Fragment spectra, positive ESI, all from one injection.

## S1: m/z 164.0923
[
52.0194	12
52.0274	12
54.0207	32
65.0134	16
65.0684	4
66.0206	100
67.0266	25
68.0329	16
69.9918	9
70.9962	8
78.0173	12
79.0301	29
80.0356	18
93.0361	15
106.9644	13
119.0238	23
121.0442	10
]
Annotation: Likely 6-dimethylaminopurine, CN(C)c1ncnc2nc[nH]c12 (C7H9N5, [M+H]+). Retention 0.7 min.
Structure candidates for C7H9N5 [M+H]+, most likely first: 6-dimethylaminopurine, CN(C)c1ncnc2nc[nH]c12 75% | N,N-dimethylpurin-4-amine, CN(C)C12N=CN=CC1=NC=N2 5% | something else 20%
Annotated peaks: 52.0194 = C3H2N+ (C4H8N4 lost) | 65.0134 = C3HN2+ (C4H9N3 lost) | 79.0301 = C4H3N2+ (C3H7N3 lost)

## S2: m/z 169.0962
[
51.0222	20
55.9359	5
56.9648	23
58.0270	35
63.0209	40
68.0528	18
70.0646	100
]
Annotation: C8H13N2O2+; most likely C8H12N2O2 as [M+H]+. No structure assigned. Retention 0.7 min.
Structure candidates for C8H12N2O2 [M+H]+, most likely first: Cyclo(-Ala-Pro), CC1N=C(O)C2CCCN2C1=O 27% | CN1CC(=O)N2CCCC2C1=O 7% | something else 66%
Annotated peaks: 51.0222 = C4H3+ (C4H10N2O2 lost) | 58.0270 = C2H4NO+ (C6H9NO lost) | 70.0646 = C4H8N+ (C4H5NO2 lost)

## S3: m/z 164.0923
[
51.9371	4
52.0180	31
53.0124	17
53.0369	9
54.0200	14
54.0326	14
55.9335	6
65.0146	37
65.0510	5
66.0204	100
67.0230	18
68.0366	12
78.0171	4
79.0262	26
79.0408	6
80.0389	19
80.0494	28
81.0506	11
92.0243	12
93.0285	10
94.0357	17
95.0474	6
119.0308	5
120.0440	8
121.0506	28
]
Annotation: [M+H]+ of C7H9N5; best candidate, uncertain: 6-dimethylaminopurine, CN(C)c1ncnc2nc[nH]c12. Retention 0.7 min.
Structure candidates for C7H9N5 [M+H]+, most likely first: 6-dimethylaminopurine, CN(C)c1ncnc2nc[nH]c12 67% | N,N-dimethylpurin-9-amine, CN(C)n1cnc2cncnc21 5% | something else 28%
Annotated peaks: 52.0180 = C3H2N+ (C4H8N4 lost) | 53.0124 = C2HN2+ (C5H9N3 lost) | 53.0369 = C4H5+ (C3H5N5 lost) | 54.0326 = C3H4N+ (C4H6N4 lost) | 65.0146 = C3HN2+ (C4H9N3 lost) | 80.0494 = C5H6N+ (C2H4N4 lost) | 92.0243 = C4H2N3+ (C3H8N2 lost) | 121.0506 = C5H5N4+ (C2H5N lost)

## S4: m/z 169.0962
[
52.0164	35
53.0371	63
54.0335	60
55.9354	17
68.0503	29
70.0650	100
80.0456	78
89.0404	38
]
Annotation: C8H13N2O2+; most likely C8H12N2O2 as [M+H]+. No structure assigned. Retention 0.7 min.
Structure candidates for C8H12N2O2 [M+H]+, most likely first: 6,7-dihydroxy-4-azaspiro[2.5]octane-8-carbonitrile, N#CC1C(O)C(O)CNC12CC2 42% | something else 58%
Annotated peaks: 52.0164 = C3H2N+ (C5H11NO2 lost) | 53.0371 = C4H5+ (C4H8N2O2 lost) | 54.0335 = C3H4N+ (C5H9NO2 lost) | 68.0503 = C4H6N+ (C4H7NO2 lost) | 70.0650 = C4H8N+ (C4H5NO2 lost)

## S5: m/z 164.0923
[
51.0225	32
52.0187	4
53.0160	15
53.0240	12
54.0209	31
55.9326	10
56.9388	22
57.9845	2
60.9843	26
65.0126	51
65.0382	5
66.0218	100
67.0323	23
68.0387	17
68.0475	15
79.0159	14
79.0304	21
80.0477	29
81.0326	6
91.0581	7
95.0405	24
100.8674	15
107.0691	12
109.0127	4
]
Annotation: C7H10N5+; most likely C7H9N5 as [M+H]+. No structure assigned. Retention 0.7 min.
Structure candidates, most likely first: 3-ethyl-[1,2,4]triazolo[4,3-b]pyridazin-8-amine, CCc1nnc2c(N)ccnn12 as [M+H]+ 9% | 3,9-dimethyladenine, Cn1cnc2c(N)nc[n+](C)c21 as [M]+ 5% | something else 86%
Annotated peaks: 51.0225 = C4H3+ (C3H7N5 lost) | 52.0187 = C3H2N+ (C4H8N4 lost) | 65.0126 = C3HN2+ (C4H9N3 lost) | 79.0304 = C4H3N2+ (C3H7N3 lost) | 80.0477 = C5H6N+ (C2H4N4 lost)

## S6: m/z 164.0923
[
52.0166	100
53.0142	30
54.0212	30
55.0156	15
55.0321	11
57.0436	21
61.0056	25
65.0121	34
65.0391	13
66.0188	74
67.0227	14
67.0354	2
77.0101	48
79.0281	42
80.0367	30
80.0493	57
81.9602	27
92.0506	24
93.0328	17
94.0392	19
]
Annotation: C7H10N5+; most likely C7H9N5 as [M+H]+. No structure assigned. Retention 0.7 min.
Annotated peaks: 52.0166 = C3H2N+ (C4H8N4 lost) | 53.0142 = C2HN2+ (C5H9N3 lost) | 57.0436 = C2H5N2+ (C5H5N3 lost) | 65.0121 = C3HN2+ (C4H9N3 lost) | 79.0281 = C4H3N2+ (C3H7N3 lost) | 80.0493 = C5H6N+ (C2H4N4 lost) | 94.0392 = C4H4N3+ (C3H6N2 lost)

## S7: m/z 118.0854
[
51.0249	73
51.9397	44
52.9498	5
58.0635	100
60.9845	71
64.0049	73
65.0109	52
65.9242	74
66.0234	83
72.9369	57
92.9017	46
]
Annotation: Tentative composition C5H12NO2+. Some main peaks are unassigned, so the spectrum may be mixed. Retention 0.7 min.

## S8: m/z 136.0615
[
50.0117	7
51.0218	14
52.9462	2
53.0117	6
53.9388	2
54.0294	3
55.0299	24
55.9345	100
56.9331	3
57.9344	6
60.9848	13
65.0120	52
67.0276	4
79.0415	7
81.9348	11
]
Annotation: The ion is C5H6N5+. Some main peaks are unassigned, so the spectrum may be mixed. Retention 0.7 min.

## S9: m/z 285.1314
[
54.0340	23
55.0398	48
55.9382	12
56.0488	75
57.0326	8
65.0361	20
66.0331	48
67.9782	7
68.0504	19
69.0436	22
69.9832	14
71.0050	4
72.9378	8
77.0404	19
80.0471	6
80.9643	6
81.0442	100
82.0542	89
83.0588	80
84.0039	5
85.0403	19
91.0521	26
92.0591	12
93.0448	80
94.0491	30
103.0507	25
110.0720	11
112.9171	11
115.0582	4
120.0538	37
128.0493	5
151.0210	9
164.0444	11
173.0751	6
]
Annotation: Precursor loses C8H13NO5 to 82.0542. Small ions: 128.0493 C9H6N+, 85.0403 C3H5N2O+, 69.0436 C3H5N2+, 68.0504 C4H6N+, 57.0326 C3H5O+, 56.0488 C3H6N+, 54.0340 C3H4N+. Retention 0.8 min.

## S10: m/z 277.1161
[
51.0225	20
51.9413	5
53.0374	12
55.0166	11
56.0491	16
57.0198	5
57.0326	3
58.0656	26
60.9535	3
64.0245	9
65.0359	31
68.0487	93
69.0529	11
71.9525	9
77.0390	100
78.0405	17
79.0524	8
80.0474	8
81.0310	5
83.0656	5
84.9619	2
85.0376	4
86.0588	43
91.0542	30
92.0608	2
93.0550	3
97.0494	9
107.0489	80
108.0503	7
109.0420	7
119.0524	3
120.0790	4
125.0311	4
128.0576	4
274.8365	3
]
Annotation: [M+H]+ of C14H16N2O4; a weak lead is cyclo(3-Hydroxy-Pro-Tyr), O=C1NC(Cc2ccc(O)cc2)C(=O)N2CC(O)CC12 or something close to it. Class: Carboxylic acids and derivatives. Retention 0.8 min.
Structure candidates for C14H16N2O4 [M+H]+, most likely first: cyclo(3-Hydroxy-Pro-Tyr), O=C1NC(Cc2ccc(O)cc2)C(=O)N2CC(O)CC12 62% | something else 38%
Annotated peaks: 51.0225 = C4H3+ | 53.0374 = C4H5+ | 55.0166 = C3H3O+ | 56.0491 = C3H6N+ | 58.0656 = C3H8N+ | 68.0487 = C4H6N+ | 77.0390 = C6H5+ | 79.0524 = C6H7+ (C8H10N2O4 lost) | 86.0588 = C4H8NO+ (C10H9NO3 lost) | 91.0542 = C7H7+ (C7H10N2O4 lost) | 107.0489 = C7H7O+ (C7H10N2O3 lost) | 120.0790 = C8H10N+ (C6H7NO4 lost)

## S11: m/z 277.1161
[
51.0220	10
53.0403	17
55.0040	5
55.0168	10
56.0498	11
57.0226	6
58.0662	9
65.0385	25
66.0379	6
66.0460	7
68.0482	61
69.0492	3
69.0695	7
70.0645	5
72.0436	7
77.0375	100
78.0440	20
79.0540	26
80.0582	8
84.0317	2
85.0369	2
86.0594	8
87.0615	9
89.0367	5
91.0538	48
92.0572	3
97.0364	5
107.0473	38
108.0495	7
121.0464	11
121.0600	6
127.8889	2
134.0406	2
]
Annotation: [M+H]+ of C14H16N2O4; a weak lead is cyclo(3-Hydroxy-Pro-Tyr), O=C1NC(Cc2ccc(O)cc2)C(=O)N2CC(O)CC12 or something close to it. Class: Carboxylic acids and derivatives. Retention 0.8 min.
Structure candidates for C14H16N2O4 [M+H]+, most likely first: cyclo(3-Hydroxy-Pro-Tyr), O=C1NC(Cc2ccc(O)cc2)C(=O)N2CC(O)CC12 62% | something else 38%
Annotated peaks: 51.0220 = C4H3+ | 55.0168 = C3H3O+ | 56.0498 = C3H6N+ | 58.0662 = C3H8N+ | 65.0385 = C5H5+ | 68.0482 = C4H6N+ | 69.0695 = C5H9+ | 70.0645 = C4H8N+ | 72.0436 = C3H6NO+ | 77.0375 = C6H5+ | 79.0540 = C6H7+ (C8H10N2O4 lost) | 86.0594 = C4H8NO+ (C10H9NO3 lost) | 89.0367 = C7H5+ (C7H12N2O4 lost) | 91.0538 = C7H7+ (C7H10N2O4 lost) | 107.0473 = C7H7O+ (C7H10N2O3 lost) | 121.0600 = C3H9N2O3+ (C11H8O lost)

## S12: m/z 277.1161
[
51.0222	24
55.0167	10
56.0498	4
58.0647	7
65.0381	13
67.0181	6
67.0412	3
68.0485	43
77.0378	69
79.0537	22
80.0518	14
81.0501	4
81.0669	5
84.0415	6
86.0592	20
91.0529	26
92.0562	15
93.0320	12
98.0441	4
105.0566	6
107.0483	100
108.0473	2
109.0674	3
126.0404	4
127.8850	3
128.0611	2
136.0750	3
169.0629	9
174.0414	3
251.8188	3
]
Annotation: [M+H]+ of C14H16N2O4; a weak lead is cyclo(3-Hydroxy-Pro-Tyr), O=C1NC(Cc2ccc(O)cc2)C(=O)N2CC(O)CC12 or something close to it. Class: Carboxylic acids and derivatives. Retention 0.8 min.
Structure candidates for C14H16N2O4 [M+H]+, most likely first: cyclo(3-Hydroxy-Pro-Tyr), O=C1NC(Cc2ccc(O)cc2)C(=O)N2CC(O)CC12 61% | something else 39%
Annotated peaks: 51.0222 = C4H3+ | 55.0167 = C3H3O+ | 56.0498 = C3H6N+ | 58.0647 = C3H8N+ | 65.0381 = C5H5+ | 67.0181 = C4H3O+ | 68.0485 = C4H6N+ | 77.0378 = C6H5+ | 79.0537 = C6H7+ (C8H10N2O4 lost) | 86.0592 = C4H8NO+ (C10H9NO3 lost) | 91.0529 = C7H7+ (C7H10N2O4 lost) | 93.0320 = C6H5O+ (C8H12N2O3 lost) | 107.0483 = C7H7O+ (C7H10N2O3 lost) | 169.0629 = C12H9O+ (C2H8N2O3 lost)

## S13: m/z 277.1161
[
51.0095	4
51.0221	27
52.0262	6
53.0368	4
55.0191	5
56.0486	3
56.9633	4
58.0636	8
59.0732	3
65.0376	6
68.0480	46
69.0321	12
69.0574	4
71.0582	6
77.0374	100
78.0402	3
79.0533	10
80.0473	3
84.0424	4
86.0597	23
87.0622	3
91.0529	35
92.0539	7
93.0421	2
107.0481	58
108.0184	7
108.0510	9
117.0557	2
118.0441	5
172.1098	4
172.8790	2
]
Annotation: [M+H]+ of C14H16N2O4; a weak lead is cyclo(3-Hydroxy-Pro-Tyr), O=C1NC(Cc2ccc(O)cc2)C(=O)N2CC(O)CC12 or something close to it. Class: Carboxylic acids and derivatives. Retention 0.8 min.
Structure candidates for C14H16N2O4 [M+H]+, most likely first: cyclo(3-Hydroxy-Pro-Tyr), O=C1NC(Cc2ccc(O)cc2)C(=O)N2CC(O)CC12 62% | something else 38%
Annotated peaks: 51.0221 = C4H3+ | 53.0368 = C4H5+ | 55.0191 = C3H3O+ | 58.0636 = C3H8N+ | 65.0376 = C5H5+ | 68.0480 = C4H6N+ | 69.0321 = C4H5O+ | 77.0374 = C6H5+ | 79.0533 = C6H7+ (C8H10N2O4 lost) | 86.0597 = C4H8NO+ (C10H9NO3 lost) | 91.0529 = C7H7+ (C7H10N2O4 lost) | 107.0481 = C7H7O+ (C7H10N2O3 lost)

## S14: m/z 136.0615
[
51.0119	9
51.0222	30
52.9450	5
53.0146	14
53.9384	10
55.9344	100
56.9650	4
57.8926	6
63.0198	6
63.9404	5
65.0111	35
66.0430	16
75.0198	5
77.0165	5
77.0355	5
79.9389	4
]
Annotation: The ion is C5H6N5+. A better scan would help confirm this. Some main peaks are unassigned, so the spectrum may be mixed. Retention 0.8 min.

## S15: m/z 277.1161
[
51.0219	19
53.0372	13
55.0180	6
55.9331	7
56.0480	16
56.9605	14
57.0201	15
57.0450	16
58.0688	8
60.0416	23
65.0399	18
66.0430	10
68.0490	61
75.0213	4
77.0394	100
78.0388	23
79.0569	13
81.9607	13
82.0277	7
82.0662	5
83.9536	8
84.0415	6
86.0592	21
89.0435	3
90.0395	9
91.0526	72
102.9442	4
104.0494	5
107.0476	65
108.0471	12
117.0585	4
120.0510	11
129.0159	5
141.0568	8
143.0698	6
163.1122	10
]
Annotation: [M+H]+ of C14H16N2O4; a weak lead is cyclo(3-Hydroxy-Pro-Tyr), O=C1NC(Cc2ccc(O)cc2)C(=O)N2CC(O)CC12 or something close to it. Class: Carboxylic acids and derivatives. Retention 0.8 min.
Structure candidates for C14H16N2O4 [M+H]+, most likely first: cyclo(3-Hydroxy-Pro-Tyr), O=C1NC(Cc2ccc(O)cc2)C(=O)N2CC(O)CC12 60% | something else 40%
Annotated peaks: 51.0219 = C4H3+ | 53.0372 = C4H5+ | 55.0180 = C3H3O+ | 56.0480 = C3H6N+ | 57.0450 = C2H5N2+ | 65.0399 = C5H5+ | 68.0490 = C4H6N+ | 77.0394 = C6H5+ | 82.0277 = C4H4NO+ (C10H13NO3 lost) | 82.0662 = C5H8N+ (C9H9NO4 lost) | 86.0592 = C4H8NO+ (C10H9NO3 lost) | 91.0526 = C7H7+ (C7H10N2O4 lost) | 104.0494 = C7H6N+ (C7H11NO4 lost) | 107.0476 = C7H7O+ (C7H10N2O3 lost) | 143.0698 = C7H11O3+ (C7H6N2O lost) | 163.1122 = C11H15O+ (C3H2N2O3 lost)

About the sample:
Organism: Antarctic bacteria
Acquired on: Agilent QTOF
Study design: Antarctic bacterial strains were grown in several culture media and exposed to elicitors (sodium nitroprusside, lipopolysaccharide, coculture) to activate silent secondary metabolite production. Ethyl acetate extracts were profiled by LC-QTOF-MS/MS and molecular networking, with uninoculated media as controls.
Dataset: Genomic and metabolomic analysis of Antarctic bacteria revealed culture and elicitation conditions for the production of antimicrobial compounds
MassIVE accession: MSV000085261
